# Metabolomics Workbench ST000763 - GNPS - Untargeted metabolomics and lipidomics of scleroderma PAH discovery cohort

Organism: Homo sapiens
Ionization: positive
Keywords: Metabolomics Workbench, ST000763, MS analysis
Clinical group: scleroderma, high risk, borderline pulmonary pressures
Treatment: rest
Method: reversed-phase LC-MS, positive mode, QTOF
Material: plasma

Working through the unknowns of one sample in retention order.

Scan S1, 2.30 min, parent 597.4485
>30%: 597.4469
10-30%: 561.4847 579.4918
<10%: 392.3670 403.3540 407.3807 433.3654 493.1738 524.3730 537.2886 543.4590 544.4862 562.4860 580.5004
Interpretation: Ion formula probably C36H62NaO5+. This ion alone may not settle the call.

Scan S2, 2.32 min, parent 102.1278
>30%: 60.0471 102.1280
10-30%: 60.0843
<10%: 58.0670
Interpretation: Ion formula probably C6H16N+.

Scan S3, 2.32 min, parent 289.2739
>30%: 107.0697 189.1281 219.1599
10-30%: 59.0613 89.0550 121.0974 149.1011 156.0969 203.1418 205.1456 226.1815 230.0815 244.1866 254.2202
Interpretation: Ion formula probably C17H37O3+. A better scan would help confirm this.
